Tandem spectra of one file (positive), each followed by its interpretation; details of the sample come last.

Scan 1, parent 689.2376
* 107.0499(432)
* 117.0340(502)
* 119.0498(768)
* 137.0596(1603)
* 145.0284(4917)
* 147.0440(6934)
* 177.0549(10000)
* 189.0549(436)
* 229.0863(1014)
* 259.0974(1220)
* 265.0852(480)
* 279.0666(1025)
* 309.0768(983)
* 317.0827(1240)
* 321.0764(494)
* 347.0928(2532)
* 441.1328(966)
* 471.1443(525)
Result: Ranked ion formulas (unconfirmed): C41H37O10+ (97% of fragment height). If right, neutral C41H36O10, [M+H]+. If C41H37O10+: fragment formulas: 471.1443 C28H23O7+, 441.1328 C27H21O6+, 347.0928 C21H15O5+, 321.0764 C19H13O5+, 317.0827 C20H13O4+, 309.0768 C18H13O5+, 279.0666 C17H11O4+, 259.0974 C15H15O4+, 229.0863 C14H13O3+, 189.0549 C11H9O3+, 177.0549 C10H9O3+, 147.0440 C9H7O2+, 145.0284 C9H5O2+, 137.0596 C8H9O2+, 119.0498 C8H7O+, 117.0340 C8H5O+, 107.0499 C7H7O+. Observed at 273 s.

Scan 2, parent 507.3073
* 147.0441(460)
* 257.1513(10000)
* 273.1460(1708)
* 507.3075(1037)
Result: Tentative composition C30H44NaO5+. Class: Prenol lipids. (p = 0.71). Observed at 275 s.
Fragment ions: 507.3075: C30H44NaO5+ (precursor); 273.1460: C15H22NaO3+; 257.1513: C15H22NaO2+; 147.0441: C9H7O2+

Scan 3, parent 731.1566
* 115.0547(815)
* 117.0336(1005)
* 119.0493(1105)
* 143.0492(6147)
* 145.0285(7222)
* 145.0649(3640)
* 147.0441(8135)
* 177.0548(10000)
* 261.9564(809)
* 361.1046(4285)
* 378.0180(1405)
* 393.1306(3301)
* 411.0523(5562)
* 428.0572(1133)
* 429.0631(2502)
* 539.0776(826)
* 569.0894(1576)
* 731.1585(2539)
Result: Ranked ion formulas (unconfirmed): C32H31N2O18+ (97% of fragment height). If C32H31N2O18+: peaks explained: 569.0894 C22H21N2O16+, 539.0776 C21H19N2O15+, 393.1306 C18H21N2O8+, 361.1046 C17H17N2O7+, 177.0548 C10H9O3+, 147.0441 C9H7O2+, 145.0649 C10H9O+, 145.0285 C9H5O2+, 143.0492 C10H7O+, 119.0493 C8H7O+, 117.0336 C8H5O+, 115.0547 C9H7+. Observed at 275 s.

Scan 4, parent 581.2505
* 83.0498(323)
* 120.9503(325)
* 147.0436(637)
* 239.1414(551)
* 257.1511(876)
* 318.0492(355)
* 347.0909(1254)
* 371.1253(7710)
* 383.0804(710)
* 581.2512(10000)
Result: Tentative composition C34H38NaO7+. This ion alone may not settle the call. (p = 0.78). Observed at 275 s.
Fragment ions: 581.2512: C34H38NaO7+ (precursor); 371.1253: C22H20NaO4+; 257.1511: C15H22NaO2+; 239.1414: C15H20NaO+; 147.0436: C9H7O2+; 83.0498: C5H7O+

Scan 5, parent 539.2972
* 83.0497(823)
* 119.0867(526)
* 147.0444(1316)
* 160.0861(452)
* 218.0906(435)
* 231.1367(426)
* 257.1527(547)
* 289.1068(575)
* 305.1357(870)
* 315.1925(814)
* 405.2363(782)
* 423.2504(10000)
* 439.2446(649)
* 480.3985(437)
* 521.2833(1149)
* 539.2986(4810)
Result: C30H44NaO7+; most likely C30H44O7 as [M+Na]+. No structure assigned. (p = 0.79). Observed at 276 s.
Fragment ions: 539.2986: C30H44NaO7+ (precursor); 439.2446: C25H36NaO5+; 423.2504: C25H36NaO4+; 315.1925: C18H28NaO3+; 305.1357: C15H22NaO5+; 289.1068: C16H17O5+; 257.1527: C15H22NaO2+; 231.1367: C13H20NaO2+; 147.0444: C9H7O2+; 119.0867: C9H11+; 83.0497: C5H7O+

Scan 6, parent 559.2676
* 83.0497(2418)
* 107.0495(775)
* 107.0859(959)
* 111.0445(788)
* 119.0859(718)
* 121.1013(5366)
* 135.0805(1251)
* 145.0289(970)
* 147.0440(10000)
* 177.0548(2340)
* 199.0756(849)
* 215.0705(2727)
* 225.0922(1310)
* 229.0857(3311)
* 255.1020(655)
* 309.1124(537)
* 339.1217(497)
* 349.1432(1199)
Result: Tentative composition C34H39O7+. (p = 0.80). Observed at 276 s.
Fragment ions: 349.1432: C22H21O4+; 309.1124: C19H17O4+; 255.1020: C16H15O3+; 229.0857: C14H13O3+; 225.0922: C15H13O2+; 215.0705: C13H11O3+; 199.0756: C13H11O2+; 177.0548: C10H9O3+; 147.0440: C9H7O2+; 145.0289: C9H5O2+; 135.0805: C9H11O+; 121.1013: C9H13+; 119.0859: C9H11+; 111.0445: C6H7O2+; 107.0859: C8H11+; 107.0495: C7H7O+; 83.0497: C5H7O+

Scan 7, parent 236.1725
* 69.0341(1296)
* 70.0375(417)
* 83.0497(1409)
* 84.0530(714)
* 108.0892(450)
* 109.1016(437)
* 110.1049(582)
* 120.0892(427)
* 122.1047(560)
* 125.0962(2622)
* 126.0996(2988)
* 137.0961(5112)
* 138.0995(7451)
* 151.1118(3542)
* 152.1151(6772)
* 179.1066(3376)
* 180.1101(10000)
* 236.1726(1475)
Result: Composition C15H23O2+; not identified further. What was isolated is the M+1 isotope of that ion. Observed at 277 s.

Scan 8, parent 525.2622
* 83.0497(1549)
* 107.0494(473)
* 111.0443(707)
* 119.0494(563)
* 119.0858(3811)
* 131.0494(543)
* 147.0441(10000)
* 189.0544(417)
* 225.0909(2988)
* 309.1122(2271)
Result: Ranked ion formulas (unconfirmed): C26H41N2O7S+ (93% of fragment height). Fragments with one fitting formula: 119.0858 C9H11+, 111.0443 C6H7O2+, 83.0497 C5H7O+. Observed at 278 s.

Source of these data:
Species named by the depositors: Homo sapiens
Acquired on: Q Exactive
Extract: methanol-water (1:1)
Method: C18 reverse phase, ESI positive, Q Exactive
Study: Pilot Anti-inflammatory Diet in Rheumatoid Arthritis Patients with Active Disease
